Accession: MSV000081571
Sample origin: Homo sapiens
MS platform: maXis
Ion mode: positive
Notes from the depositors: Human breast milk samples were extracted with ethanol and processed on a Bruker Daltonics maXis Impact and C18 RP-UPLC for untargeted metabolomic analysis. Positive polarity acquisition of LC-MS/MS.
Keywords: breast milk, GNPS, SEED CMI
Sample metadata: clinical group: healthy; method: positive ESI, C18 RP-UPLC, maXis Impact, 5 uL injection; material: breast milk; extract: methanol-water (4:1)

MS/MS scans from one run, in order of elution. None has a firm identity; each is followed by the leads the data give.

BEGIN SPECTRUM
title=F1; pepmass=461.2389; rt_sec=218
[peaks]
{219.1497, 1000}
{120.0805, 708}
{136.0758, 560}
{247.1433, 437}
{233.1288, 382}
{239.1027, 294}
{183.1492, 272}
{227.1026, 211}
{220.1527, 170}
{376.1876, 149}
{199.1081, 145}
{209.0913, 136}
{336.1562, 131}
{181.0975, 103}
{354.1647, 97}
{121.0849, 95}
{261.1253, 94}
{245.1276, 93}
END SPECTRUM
Low-mass fragments fit 136.0758 C8H10NO+, 120.0805 C8H10N+. Commonly read as 136.0758 (tyrosine immonium), 120.0805 (phenylalanine immonium), though other structures fit. Formula candidates: C23H33N4O6+, score 0.24. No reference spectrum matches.

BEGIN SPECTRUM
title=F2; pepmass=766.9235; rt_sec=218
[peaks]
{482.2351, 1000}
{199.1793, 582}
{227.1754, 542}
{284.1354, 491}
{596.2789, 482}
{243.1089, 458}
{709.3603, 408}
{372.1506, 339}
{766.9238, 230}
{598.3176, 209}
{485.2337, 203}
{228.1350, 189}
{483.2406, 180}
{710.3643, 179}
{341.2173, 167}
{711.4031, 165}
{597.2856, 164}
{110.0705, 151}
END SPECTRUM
Low-mass fragments fit 110.0705 C5H8N3+. Commonly read as 110.0705 (histidine immonium), though other structures fit. No formula scored well. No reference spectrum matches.

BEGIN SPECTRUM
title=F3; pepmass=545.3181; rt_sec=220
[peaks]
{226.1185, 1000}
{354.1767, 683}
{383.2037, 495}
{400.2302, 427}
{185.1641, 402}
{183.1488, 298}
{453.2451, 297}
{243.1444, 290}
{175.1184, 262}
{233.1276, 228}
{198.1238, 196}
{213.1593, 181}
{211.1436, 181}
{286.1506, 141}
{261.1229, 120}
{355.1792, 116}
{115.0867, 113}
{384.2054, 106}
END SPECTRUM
Low-mass fragments fit 115.0867 C5H11N2O+. Formula candidates: C25H45N4O9+, score 0.10. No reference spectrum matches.

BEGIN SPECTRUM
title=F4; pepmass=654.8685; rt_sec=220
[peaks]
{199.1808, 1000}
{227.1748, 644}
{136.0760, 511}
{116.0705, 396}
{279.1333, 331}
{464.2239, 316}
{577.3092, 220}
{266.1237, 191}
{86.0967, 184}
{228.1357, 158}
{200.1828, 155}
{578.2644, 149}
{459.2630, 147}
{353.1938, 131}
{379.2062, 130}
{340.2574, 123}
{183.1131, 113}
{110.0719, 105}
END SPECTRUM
Low-mass fragments fit 136.0760 C8H10NO+, 116.0705 C5H10NO2+, 86.0967 C5H12N+. Commonly read as 136.0760 (tyrosine immonium), 86.0967 (leucine or isoleucine immonium), though other structures fit. No formula scored well. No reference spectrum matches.

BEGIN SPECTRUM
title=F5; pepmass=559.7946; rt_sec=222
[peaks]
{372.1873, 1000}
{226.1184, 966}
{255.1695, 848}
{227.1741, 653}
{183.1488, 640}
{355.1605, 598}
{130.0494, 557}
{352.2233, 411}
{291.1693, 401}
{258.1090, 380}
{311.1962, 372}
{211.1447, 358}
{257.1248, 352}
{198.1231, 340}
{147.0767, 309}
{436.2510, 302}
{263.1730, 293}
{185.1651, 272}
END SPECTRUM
Low-mass fragments fit 147.0767 C5H11N2O3+, 130.0494 C5H8NO3+. No formula scored well. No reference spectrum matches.

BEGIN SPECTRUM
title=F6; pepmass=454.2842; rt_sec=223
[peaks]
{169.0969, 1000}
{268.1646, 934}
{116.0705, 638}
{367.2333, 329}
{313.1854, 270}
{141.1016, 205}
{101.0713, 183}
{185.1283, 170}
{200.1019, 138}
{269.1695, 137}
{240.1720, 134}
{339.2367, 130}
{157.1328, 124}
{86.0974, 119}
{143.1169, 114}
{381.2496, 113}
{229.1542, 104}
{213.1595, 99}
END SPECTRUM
Low-mass fragments fit 116.0705 C5H10NO2+, 101.0713 C4H9N2O+. No formula scored well. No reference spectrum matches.

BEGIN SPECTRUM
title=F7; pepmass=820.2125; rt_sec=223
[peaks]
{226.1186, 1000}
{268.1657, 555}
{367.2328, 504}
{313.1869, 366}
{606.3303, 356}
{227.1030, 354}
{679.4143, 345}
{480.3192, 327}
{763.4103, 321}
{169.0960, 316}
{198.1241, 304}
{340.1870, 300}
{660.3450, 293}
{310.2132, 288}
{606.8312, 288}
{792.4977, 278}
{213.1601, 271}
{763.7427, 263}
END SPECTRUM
No formula scored well. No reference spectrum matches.

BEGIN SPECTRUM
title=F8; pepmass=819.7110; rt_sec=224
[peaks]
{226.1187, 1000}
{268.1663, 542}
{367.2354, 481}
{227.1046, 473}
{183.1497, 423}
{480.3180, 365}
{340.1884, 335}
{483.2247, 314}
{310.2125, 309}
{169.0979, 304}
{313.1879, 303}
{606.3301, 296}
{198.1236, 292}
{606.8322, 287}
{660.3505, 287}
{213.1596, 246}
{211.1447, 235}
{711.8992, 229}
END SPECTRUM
No formula scored well. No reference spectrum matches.

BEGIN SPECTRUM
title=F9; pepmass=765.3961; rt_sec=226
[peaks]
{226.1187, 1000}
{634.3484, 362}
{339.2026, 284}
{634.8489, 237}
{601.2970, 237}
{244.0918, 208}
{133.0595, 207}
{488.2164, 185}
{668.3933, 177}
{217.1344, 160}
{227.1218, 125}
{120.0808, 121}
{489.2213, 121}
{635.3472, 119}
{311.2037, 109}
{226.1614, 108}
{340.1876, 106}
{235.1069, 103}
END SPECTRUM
Low-mass fragments fit 120.0808 C8H10N+. No formula scored well. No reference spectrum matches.

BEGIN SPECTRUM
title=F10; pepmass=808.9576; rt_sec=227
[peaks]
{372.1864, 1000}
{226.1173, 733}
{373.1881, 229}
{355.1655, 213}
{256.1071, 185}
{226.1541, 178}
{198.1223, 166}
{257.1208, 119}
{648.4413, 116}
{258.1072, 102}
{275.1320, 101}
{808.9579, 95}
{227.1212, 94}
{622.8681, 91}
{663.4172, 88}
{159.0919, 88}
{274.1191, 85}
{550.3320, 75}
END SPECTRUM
Low-mass fragments fit 159.0919 C10H11N2+. No formula scored well. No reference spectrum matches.

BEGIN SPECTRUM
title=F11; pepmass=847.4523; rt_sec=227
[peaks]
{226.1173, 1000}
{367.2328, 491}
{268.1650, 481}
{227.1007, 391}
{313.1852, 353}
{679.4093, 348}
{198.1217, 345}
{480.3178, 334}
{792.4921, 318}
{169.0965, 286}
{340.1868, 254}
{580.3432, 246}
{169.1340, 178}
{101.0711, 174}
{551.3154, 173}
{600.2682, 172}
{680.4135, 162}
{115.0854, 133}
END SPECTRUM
Low-mass fragments fit 169.1340 C9H17N2O+, 101.0711 C4H9N2O+. No formula scored well. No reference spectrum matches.

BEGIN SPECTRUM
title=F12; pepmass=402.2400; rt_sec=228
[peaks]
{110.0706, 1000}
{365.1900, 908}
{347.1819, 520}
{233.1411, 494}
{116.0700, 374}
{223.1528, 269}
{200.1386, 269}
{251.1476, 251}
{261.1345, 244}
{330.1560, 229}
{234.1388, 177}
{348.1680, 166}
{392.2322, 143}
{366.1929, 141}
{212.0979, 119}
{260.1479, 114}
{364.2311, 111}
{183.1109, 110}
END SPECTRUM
Low-mass fragments fit 116.0700 C5H10NO2+, 110.0706 C5H8N3+. Commonly read as 110.0706 (histidine immonium), though other structures fit. No formula scored well. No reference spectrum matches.

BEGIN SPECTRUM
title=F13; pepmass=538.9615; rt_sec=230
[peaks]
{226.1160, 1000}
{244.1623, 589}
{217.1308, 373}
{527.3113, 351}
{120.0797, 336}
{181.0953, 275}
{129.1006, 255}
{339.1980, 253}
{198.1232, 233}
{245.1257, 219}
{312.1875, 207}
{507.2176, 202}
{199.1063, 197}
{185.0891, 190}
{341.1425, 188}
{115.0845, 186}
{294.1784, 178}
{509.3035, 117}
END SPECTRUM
No formula scored well. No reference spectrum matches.

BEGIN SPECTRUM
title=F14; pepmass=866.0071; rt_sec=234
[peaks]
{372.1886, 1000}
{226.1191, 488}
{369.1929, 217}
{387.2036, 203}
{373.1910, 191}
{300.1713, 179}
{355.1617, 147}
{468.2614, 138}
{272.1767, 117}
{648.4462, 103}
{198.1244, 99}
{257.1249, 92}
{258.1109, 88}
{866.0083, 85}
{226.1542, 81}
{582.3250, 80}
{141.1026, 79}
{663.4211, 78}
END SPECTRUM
Low-mass fragments fit 141.1026 C7H13N2O+. No formula scored well. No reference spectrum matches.

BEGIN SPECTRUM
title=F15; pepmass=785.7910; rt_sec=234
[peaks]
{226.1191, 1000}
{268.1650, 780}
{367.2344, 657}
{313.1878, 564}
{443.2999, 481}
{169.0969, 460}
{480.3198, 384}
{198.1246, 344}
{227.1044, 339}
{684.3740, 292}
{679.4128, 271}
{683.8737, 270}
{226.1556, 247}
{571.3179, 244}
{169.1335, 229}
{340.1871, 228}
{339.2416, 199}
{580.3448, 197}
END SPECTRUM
No formula scored well. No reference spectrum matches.

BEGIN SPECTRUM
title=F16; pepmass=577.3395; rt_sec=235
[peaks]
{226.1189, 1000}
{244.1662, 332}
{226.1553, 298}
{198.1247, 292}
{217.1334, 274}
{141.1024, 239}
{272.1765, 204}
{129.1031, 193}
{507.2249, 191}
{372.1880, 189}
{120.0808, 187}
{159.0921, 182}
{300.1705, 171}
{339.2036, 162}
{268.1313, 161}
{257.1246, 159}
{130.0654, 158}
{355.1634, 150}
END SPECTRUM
Low-mass fragments fit 159.0921 C10H11N2+, 141.1024 C7H13N2O+, 130.0654 C9H8N+, 129.1031 C6H13N2O+, 120.0808 C8H10N+. Commonly read as 159.0921 (tryptophan immonium), 130.0654 (indole methylene), 120.0808 (phenylalanine immonium), though other structures fit. No formula scored well. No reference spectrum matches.

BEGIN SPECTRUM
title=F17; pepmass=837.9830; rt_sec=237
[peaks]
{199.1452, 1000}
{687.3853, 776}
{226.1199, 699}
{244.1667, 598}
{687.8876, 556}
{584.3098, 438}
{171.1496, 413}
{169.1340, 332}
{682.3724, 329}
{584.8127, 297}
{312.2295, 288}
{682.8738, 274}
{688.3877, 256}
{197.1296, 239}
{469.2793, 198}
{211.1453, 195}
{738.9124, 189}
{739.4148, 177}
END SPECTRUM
Low-mass fragments fit 171.1496 C9H19N2O+, 169.1340 C9H17N2O+. No formula scored well. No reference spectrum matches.

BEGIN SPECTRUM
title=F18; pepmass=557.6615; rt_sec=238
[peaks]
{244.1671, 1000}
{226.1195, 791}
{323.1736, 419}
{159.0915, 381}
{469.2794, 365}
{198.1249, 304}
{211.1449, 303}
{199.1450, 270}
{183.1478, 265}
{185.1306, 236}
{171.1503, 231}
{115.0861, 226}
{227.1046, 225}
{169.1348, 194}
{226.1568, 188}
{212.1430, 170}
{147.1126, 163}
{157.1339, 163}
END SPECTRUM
Low-mass fragments fit 159.0915 C10H11N2+, 157.1339 C8H17N2O+, 147.1126 C6H15N2O2+, 115.0861 C5H11N2O+. Commonly read as 159.0915 (tryptophan immonium), though other structures fit. No formula scored well. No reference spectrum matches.

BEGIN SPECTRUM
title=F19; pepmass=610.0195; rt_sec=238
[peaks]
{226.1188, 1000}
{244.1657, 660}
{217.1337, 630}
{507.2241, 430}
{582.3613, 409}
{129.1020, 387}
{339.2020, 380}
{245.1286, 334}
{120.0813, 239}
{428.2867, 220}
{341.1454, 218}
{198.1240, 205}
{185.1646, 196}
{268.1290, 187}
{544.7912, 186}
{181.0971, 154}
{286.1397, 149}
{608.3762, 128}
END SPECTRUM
Low-mass fragments fit 120.0813 C8H10N+. Commonly read as 120.0813 (phenylalanine immonium), though other structures fit. No formula scored well. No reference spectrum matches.

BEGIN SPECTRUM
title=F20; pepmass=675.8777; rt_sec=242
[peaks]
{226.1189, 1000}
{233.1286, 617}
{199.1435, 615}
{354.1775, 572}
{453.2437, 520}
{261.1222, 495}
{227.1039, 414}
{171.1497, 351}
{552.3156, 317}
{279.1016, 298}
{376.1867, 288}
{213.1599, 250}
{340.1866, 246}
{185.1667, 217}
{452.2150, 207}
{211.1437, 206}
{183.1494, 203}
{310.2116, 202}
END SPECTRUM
Low-mass fragments fit 171.1497 C9H19N2O+. No formula scored well. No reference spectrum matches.

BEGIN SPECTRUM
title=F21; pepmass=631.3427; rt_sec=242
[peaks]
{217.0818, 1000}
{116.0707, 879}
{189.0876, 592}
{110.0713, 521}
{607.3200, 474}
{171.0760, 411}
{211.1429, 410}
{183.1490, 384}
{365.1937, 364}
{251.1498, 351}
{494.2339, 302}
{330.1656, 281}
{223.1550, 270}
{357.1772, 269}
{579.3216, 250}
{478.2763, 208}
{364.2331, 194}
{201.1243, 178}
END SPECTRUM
Low-mass fragments fit 171.0760 C7H11N2O3+, 116.0707 C5H10NO2+, 110.0713 C5H8N3+. Commonly read as 110.0713 (histidine immonium), though other structures fit. No formula scored well. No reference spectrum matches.

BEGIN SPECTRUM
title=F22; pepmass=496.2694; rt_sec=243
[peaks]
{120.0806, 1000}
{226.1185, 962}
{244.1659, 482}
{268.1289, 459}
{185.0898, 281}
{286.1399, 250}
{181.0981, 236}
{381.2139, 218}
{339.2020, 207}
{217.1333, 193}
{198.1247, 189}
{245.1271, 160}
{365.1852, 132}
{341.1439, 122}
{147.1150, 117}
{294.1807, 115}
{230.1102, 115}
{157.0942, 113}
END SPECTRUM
Low-mass fragments fit 120.0806 C8H10N+. Commonly read as 120.0806 (phenylalanine immonium), though other structures fit. No formula scored well. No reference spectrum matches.

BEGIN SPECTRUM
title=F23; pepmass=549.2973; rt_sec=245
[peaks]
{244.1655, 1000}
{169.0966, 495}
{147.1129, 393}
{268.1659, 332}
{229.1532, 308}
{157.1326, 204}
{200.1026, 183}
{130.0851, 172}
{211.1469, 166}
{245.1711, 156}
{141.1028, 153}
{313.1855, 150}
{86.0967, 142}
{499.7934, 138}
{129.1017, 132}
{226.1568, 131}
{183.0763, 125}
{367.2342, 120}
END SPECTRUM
Low-mass fragments fit 147.1129 C6H15N2O2+, 141.1028 C7H13N2O+, 86.0967 C5H12N+. No formula scored well. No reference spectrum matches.

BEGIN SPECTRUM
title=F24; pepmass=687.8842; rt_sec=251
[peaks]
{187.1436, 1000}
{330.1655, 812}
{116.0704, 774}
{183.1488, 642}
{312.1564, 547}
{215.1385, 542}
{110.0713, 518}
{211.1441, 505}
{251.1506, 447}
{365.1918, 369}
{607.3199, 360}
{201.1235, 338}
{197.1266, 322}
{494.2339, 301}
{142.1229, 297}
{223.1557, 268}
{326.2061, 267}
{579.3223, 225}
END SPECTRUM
Low-mass fragments fit 142.1229 C8H16NO+, 116.0704 C5H10NO2+, 110.0713 C5H8N3+. Commonly read as 110.0713 (histidine immonium), though other structures fit. No formula scored well. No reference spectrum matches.

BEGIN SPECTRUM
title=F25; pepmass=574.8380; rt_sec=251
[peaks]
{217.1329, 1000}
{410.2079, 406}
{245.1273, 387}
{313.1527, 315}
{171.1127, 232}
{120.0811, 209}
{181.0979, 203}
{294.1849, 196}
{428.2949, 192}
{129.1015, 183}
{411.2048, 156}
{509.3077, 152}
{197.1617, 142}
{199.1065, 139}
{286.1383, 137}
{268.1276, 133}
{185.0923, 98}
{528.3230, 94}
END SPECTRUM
Low-mass fragments fit 120.0811 C8H10N+. Commonly read as 120.0811 (phenylalanine immonium), though other structures fit. No formula scored well. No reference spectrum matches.
